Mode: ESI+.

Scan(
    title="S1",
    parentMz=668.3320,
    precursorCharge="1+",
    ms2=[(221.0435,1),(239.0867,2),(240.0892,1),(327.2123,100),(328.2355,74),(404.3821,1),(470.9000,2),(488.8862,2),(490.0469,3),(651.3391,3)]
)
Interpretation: Candidate ion formulas, none certain: C39H46N3O7+, score 0.14. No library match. Eluted at 1922 s. Energy setting: 35.

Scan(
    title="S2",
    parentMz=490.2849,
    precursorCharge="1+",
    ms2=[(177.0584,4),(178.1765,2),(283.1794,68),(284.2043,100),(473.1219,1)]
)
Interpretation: Formula: undetermined. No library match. Eluted at 1932 s. Energy setting: 35.

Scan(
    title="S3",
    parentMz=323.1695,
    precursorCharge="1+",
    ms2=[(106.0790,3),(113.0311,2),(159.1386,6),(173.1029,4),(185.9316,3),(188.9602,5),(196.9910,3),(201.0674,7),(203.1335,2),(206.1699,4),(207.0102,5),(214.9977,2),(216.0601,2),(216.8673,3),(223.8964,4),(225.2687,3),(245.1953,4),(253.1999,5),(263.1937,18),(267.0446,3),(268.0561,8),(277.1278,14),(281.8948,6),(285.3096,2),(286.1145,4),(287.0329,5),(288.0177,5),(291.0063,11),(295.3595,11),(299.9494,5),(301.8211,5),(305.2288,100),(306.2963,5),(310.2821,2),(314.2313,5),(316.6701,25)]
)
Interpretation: Neutral losses: C2H6O to 277.1278. Formula: undetermined. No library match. Eluted at 1934 s. Energy setting: 35.

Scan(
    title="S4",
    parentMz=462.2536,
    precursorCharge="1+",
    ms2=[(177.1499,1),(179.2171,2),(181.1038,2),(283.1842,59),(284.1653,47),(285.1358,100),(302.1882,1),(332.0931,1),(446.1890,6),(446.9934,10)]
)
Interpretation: Formula: undetermined. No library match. Eluted at 1936 s. Energy setting: 35.

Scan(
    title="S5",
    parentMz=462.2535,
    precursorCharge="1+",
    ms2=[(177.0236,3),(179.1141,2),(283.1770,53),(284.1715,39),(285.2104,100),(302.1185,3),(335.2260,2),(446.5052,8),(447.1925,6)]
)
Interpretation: Formula: undetermined. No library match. Eluted at 1939 s. Energy setting: 35.

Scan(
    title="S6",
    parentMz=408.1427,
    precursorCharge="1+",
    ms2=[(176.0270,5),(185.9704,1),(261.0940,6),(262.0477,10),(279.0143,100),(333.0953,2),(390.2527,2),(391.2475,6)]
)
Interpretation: Candidate ion formulas, none certain: C21H21F3NO4+, score 0.13. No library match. Eluted at 1940 s. Energy setting: 35.

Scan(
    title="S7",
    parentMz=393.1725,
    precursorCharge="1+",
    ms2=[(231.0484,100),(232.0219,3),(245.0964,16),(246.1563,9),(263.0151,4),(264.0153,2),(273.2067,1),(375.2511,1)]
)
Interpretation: Formula: undetermined. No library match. Eluted at 1960 s. Energy setting: 35.

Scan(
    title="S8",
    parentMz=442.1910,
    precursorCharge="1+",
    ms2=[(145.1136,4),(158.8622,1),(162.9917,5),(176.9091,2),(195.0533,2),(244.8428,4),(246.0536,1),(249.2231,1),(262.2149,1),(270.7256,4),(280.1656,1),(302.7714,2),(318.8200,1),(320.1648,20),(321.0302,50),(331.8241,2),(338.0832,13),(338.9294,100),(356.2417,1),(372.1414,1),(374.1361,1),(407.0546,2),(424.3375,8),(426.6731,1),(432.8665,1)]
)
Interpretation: Ion formula C17H32NO12+; adduct and structure open. This scan alone may not settle the call. Much of the strong signal is not assigned to this ion. Eluted at 1989 s. Energy setting: 35.

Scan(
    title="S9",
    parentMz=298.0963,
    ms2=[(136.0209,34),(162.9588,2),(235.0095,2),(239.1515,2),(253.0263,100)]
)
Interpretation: Formula: undetermined. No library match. The spectrum may be mixed. Eluted at 1990 s. Energy setting: 35.

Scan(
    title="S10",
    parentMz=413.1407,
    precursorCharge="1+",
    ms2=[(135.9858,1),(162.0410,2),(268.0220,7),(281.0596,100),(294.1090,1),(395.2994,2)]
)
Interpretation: Formula: undetermined. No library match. Eluted at 1992 s. Energy setting: 35.

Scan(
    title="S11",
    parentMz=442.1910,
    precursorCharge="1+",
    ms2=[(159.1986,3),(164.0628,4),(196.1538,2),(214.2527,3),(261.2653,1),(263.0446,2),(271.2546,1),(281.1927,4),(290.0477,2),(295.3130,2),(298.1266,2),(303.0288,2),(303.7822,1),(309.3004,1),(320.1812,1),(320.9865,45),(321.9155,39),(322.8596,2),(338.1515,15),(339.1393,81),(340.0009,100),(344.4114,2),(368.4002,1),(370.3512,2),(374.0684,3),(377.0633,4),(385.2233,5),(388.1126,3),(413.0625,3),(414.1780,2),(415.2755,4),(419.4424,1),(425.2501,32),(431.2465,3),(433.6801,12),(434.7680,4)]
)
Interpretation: Ion formula C17H32NO12+; adduct and structure open. This scan alone may not settle the call. Much of the strong signal is not assigned to this ion. Eluted at 1996 s. Energy setting: 35.

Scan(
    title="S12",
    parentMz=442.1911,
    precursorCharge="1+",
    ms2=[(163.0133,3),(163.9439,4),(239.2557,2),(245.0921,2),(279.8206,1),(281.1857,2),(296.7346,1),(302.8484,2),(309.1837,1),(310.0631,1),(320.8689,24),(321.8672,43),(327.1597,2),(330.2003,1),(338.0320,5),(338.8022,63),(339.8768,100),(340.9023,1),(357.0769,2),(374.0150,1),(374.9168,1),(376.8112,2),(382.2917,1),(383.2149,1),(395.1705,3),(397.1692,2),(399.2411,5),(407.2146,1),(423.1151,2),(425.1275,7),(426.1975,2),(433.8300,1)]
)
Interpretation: Ion formula C17H32NO12+; adduct and structure open. This scan alone may not settle the call. Much of the strong signal is not assigned to this ion. Eluted at 1997 s. Energy setting: 35.

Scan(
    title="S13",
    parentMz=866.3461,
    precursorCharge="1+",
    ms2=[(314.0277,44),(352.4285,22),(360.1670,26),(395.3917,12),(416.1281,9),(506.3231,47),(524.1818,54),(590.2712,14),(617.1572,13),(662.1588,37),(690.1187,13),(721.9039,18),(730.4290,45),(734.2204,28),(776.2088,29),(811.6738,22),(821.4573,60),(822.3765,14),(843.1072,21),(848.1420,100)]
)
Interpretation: Ion formula probably C34H60NO24+. Another ion of the same compound would help confirm this. Much of the strong signal is not assigned to this ion. Eluted at 1998 s. Energy setting: 35.

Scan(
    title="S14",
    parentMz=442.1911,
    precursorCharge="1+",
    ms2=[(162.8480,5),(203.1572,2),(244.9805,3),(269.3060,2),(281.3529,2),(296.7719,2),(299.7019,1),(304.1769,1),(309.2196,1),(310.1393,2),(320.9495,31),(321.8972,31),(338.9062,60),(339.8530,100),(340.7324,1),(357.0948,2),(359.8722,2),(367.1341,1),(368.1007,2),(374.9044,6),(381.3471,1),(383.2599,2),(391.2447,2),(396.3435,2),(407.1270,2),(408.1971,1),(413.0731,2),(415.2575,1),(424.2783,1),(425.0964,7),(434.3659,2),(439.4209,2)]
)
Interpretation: Ion formula C17H32NO12+; adduct and structure open. This scan alone may not settle the call. Much of the strong signal is not assigned to this ion. Eluted at 1999 s. Energy setting: 35.

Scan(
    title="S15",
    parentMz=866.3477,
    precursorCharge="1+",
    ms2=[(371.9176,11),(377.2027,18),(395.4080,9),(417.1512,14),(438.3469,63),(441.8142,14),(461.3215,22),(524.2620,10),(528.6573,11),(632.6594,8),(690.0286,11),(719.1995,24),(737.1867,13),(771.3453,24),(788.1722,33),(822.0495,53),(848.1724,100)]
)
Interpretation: Ion formula probably C34H60NO24+. Another ion of the same compound would help confirm this. Much of the strong signal is not assigned to this ion. Eluted at 2000 s. Energy setting: 35.

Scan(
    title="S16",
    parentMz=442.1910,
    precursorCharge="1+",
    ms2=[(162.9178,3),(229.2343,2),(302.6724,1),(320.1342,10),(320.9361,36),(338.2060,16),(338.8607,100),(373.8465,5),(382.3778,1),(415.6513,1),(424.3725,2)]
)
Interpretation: Ion formula C17H32NO12+; adduct and structure open. This scan alone may not settle the call. Much of the strong signal is not assigned to this ion. Eluted at 2014 s. Energy setting: 35.

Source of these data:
Listed for the study as a whole: Petroselinum crispum, blank sample
Acquired on: LTQ-FT (Thermo Fisher Scientific)
Sample metadata: treatment: greenhouse grown; organism: Petroselinum crispum; tissue: shoot
Data set: LC-MS analysis of parsley
